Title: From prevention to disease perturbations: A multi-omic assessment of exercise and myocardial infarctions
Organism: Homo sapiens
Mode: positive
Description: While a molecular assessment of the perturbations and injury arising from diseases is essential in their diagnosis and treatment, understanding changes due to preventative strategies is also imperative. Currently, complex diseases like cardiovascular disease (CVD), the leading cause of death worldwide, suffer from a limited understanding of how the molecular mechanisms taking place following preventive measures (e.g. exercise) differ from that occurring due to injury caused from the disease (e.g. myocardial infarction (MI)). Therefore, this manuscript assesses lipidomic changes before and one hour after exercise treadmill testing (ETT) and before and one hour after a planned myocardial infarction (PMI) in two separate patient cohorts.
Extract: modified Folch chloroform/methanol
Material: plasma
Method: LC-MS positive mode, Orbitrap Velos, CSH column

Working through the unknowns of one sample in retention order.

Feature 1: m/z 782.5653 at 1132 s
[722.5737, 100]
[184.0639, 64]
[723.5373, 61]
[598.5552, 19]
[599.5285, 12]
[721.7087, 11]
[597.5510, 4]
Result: Tentative composition C44H81NO8P+. A better scan would help confirm this.

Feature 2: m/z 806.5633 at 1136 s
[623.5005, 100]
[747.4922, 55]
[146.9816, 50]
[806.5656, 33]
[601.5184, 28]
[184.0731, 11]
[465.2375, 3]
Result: Probably PC 36:3, C44H82NO8P, as [M+Na]+. (p = 0.84).
Peak formulas, by exact mass: 146.9816 C2H5NaO4P+; 601.5184 C39H69O4+; 747.4922 C41H73NaO8P+ (loss of C3H9N); 806.5656 C44H82NNaO8P+ (precursor)

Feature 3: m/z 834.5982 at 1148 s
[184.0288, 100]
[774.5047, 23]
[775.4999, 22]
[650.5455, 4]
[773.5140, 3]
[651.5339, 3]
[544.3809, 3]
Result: Tentative composition C48H85NO8P+. A better scan would help confirm this. (p = 0.70).
Peak formulas, by exact mass: 184.0288 C8H9O3P+•

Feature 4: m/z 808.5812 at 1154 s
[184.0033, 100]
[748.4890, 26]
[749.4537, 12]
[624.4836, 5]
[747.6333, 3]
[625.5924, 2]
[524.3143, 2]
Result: A weak lead: PC 38:5, C46H82NO8P, [M+H]+. (p = 0.56)

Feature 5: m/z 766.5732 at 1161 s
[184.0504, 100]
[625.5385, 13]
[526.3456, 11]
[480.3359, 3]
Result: Tentative composition C44H81NO7P+. A better scan would help confirm this.

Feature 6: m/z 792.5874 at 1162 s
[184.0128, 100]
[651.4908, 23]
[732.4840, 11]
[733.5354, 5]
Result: Probably PC 38:4, C46H84NO8P, as [M+H-H2O]+. (p = 0.74)

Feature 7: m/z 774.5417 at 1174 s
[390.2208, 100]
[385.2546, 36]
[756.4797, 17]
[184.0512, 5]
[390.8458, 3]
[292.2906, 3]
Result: Tentative composition C45H77NO7P+. (p = 0.61).
Peak formulas, by exact mass: 390.2208 C29H28N+

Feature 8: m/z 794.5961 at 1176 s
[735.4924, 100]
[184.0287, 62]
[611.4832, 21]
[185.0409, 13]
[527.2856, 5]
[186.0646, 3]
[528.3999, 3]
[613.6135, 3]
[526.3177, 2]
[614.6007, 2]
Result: Tentative composition C46H83NO7P+. What was isolated is the M+2 isotope of that ion.

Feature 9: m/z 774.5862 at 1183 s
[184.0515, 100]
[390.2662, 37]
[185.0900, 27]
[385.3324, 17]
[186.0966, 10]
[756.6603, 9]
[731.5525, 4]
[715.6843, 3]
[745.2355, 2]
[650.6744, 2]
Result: Tentative composition C46H80NO8+. A better scan would help confirm this. (p = 0.71).
Peak formulas, by exact mass: 184.0515 C12H8O2+•; 385.3324 C23H45O4+

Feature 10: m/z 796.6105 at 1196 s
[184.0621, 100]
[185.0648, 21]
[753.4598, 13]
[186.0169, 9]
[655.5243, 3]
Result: Tentative composition C46H85NO7P+. What was isolated is the M+2 isotope of that ion.

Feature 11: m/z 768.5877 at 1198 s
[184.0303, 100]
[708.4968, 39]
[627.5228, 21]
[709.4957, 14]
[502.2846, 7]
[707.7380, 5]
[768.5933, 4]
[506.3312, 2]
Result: Ion C44H83NO7P+, likely [M+H]+ of C44H82NO7P; structure open. Likely class: Glycerophospholipids. (p = 0.81).
Peak formulas, by exact mass: 627.5228 C40H69NO4+•; 768.5933 C44H83NO7P+ (precursor)

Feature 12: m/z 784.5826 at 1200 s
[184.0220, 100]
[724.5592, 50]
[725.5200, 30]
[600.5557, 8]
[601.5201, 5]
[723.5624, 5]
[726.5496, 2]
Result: Tentative composition C44H83NO8P+. A better scan would help confirm this.

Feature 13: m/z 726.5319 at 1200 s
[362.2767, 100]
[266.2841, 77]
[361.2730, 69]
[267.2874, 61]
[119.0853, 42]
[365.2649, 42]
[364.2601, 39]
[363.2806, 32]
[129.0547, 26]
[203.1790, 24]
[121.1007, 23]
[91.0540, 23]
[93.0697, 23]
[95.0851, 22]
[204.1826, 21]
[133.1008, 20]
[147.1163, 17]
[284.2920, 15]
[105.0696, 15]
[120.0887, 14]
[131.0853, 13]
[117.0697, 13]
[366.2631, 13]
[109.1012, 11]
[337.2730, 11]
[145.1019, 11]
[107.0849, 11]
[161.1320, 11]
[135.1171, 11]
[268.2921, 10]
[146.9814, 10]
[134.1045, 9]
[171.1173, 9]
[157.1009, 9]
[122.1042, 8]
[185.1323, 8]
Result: Tentative composition C41H75NO7P+. Likely class: Glycerophospholipids. What was isolated is the M+2 isotope of that ion. (p = 0.86)

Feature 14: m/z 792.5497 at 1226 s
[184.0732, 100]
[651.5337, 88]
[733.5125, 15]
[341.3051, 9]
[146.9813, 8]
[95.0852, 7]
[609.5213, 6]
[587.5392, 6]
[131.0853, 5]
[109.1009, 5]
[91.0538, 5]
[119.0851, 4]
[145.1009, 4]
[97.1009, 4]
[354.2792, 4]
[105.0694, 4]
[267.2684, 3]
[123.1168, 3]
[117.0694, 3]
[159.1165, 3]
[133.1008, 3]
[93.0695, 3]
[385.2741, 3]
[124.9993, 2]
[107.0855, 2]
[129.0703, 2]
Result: Tentative composition C45H79NO8P+. A better scan would help confirm this. (p = 0.78).
Peak formulas, by exact mass: 91.0538 C7H7+; 95.0852 C7H11+; 97.1009 C7H13+; 109.1009 C8H13+; 119.0851 C9H11+; 131.0853 C10H11+; 145.1009 C11H13+; 184.0732 C5H15NO4P+; 341.3051 C21H41O3+; 587.5392 C39H71O3+; 651.5337 C43H71O4+

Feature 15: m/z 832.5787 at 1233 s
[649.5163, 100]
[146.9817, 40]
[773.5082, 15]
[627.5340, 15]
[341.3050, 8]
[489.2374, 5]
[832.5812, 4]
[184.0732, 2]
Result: A weak lead: PC 38:4, C46H84NO8P, [M+Na]+. (p = 0.50).
Peak formulas, by exact mass: 146.9817 C2H5NaO4P+; 341.3050 C21H41O3+; 489.2374 C25H39NaO6P+; 773.5082 C43H75NaO8P+ (loss of C3H9N); 832.5812 C46H84NNaO8P+ (precursor)

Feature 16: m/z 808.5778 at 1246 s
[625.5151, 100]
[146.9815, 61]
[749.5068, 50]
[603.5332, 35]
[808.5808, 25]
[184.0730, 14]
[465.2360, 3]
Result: Tentative composition C44H84NNaO8P+. Likely class: Glycerophospholipids. (p = 0.64).
Peak formulas, by exact mass: 146.9815 C2H5NaO4P+; 749.5068 C41H75NaO8P+ (loss of C3H9N); 808.5808 C44H84NNaO8P+ (precursor)
